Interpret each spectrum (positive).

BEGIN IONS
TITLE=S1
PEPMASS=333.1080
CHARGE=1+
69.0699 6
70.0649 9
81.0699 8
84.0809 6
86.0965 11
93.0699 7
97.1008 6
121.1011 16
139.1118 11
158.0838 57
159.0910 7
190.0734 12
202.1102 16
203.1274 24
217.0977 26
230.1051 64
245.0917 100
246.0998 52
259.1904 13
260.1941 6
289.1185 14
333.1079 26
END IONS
Losses from the precursor: CO2 to 289.1185. Ranked ion formulas (unconfirmed): C16H17N2O6+ 0.79. The first would be C16H16N2O6 as [M+H]+. Assuming C16H17N2O6+: main product ions: 289.1185 C15H17N2O4+, 245.0917 C13H13N2O3+, 217.0977 C12H13N2O2+, 159.0910 C10H11N2+, 121.1011 C9H13+, 93.0699 C7H9+, 84.0809 C5H10N+, 81.0699 C6H9+, 70.0649 C4H8N+, 69.0699 C5H9+. It comes off at 190 s.

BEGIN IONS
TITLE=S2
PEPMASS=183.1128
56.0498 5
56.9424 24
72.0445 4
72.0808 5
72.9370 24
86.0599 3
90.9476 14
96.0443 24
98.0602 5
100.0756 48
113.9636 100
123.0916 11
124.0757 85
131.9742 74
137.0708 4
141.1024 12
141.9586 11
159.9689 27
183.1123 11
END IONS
Composition C9H15N2O2+; not identified further. This scan alone may not settle the call. Some main peaks are unassigned, so the spectrum may be mixed. It comes off at 78 s.

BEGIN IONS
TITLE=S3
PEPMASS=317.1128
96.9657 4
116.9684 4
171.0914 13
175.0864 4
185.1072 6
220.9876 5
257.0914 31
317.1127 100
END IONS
Losses from the precursor: C2H4O2 to 257.0914. Ranked ion formulas (unconfirmed): C16H17N2O5+ 0.78. The first would be C16H16N2O5 as [M+H]+. Assuming C16H17N2O5+: fragment formulas: 257.0914 C14H13N2O3+, 185.1072 C12H13N2+, 175.0864 C10H11N2O+, 171.0914 C11H11N2+. It comes off at 138 s.

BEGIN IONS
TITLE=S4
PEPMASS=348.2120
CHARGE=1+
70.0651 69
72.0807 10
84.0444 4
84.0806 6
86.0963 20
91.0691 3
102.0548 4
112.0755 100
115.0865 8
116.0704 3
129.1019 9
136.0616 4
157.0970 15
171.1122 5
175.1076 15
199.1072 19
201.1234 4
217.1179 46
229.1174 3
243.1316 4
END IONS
Small ions: 157.0970 C7H13N2O2+, 129.1019 C6H13N2O+, 115.0865 C5H11N2O+, 112.0755 C6H10NO+, 86.0963 C5H12N+, 84.0806 C5H10N+, 72.0807 C4H10N+, 70.0651 C4H8N+. Possible markers: 86.0963 (leucine or isoleucine immonium), 70.0651 (proline immonium). Ranked ion formulas (unconfirmed): C15H30N3O6+ 0.48. It comes off at 67 s.

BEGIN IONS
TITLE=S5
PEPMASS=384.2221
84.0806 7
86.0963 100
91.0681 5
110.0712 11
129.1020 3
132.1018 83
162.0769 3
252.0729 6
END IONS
Small ions: 132.1018 C6H14NO2+, 110.0712 C5H8N3+, 86.0963 C5H12N+, 84.0806 C5H10N+. Possible markers: 86.0963 (leucine or isoleucine immonium). Ranked ion formulas (unconfirmed): C16H34NO9+ 0.45. It comes off at 70 s.

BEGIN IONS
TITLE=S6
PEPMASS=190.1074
55.0544 19 C4H7+
60.0445 54 C2H6NO+
67.0542 21 C5H7+
69.0699 57 C5H9+
72.0807 100 C4H10N+
73.0840 28
74.0236 52 C2H4NO2+
76.0393 43 C2H6NO2+
84.0807 52 C5H10N+
85.0648 53 C5H9O+
100.0756 15 C5H10NO+
102.0914 43 C5H12NO+
110.0602 20 C6H8NO+
112.0756 34 C6H10NO+
113.0597 14 C6H9O2+
115.0753 12 C6H11O2+
126.0913 23 C7H12NO+
130.0863 48 C6H12NO2+
144.1020 59 C7H14NO2+
154.0858 18 C8H12NO2+
172.0969 68 C8H14NO3+
173.0804 14 C8H13O4+
END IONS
Composition C8H16NO4+; not identified further. This scan alone may not settle the call. Estimated probability 0.95. It comes off at 80 s.

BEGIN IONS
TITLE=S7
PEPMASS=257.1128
53.0388 2
56.0497 2
69.0335 4 C4H5O+
80.0496 7 C5H6N+
81.0573 3
82.0650 14 C5H8N+
86.0964 3 C5H12N+
97.0282 4 C5H5O2+
98.0600 3 C5H8NO+
108.0443 69 C6H6NO+
109.0524 4
125.0708 47 C6H9N2O+
126.0788 4
132.1019 2
149.0232 10 C8H5O3+
240.0862 41 C11H14NO5+
257.1129 100 C11H17N2O5+ precursor
END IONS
Tentatively 1-(beta-Ribofuranosyl)-1,4-dihydronicotinamide, NC(=O)C1=CN(C2OC(CO)C(O)C2O)C=CC1 (C11H16N2O5, [M+H]+). Estimated probability 0.52. It comes off at 65 s.
Chance of each structure for C11H16N2O5 [M+H]+: 1-(beta-Ribofuranosyl)-1,4-dihydronicotinamide, NC(=O)C1=CN(C2OC(CO)C(O)C2O)C=CC1, p=52%; not listed, p=48%

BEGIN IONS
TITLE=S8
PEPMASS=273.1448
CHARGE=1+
76.9193 4
84.0807 100 C5H10N+
102.0543 4 C4H8NO2+
116.8999 4
122.0967 11 C8H12N+
126.0915 12 C7H12NO+
132.0883 4
167.1179 40 C9H15N2O+
174.9660 5
185.1282 45 C9H17N2O2+
227.1388 36 C11H19N2O3+
231.1352 8
233.0467 5
238.7966 5
239.1071 5
245.0500 5
255.1334 6 C12H19N2O4+
273.1447 12 C12H21N2O5+ precursor
END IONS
Ion C12H21N2O5+, likely [M+H]+ of C12H20N2O5; structure open. Likely class: Carboxylic acids and derivatives. Estimated probability 0.88. It comes off at 180 s.
Chance of each structure for C12H20N2O5 [M+H]+: 2-acetamido-6-(4-hydroxy-2-oxopyrrolidin-1-yl)hexanoic acid, CC(=O)NC(CCCCN1CC(O)CC1=O)C(=O)O, p=50%; not listed, p=50%

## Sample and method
Source: Mus musculus
Acquired on: Q Exactive
Extract: 70% methanol
Material: kidney
Genotype: wild type
Study: BAAT knockout mouse metabolome
Tags: Mouse, bile acid, BAAT
Accession: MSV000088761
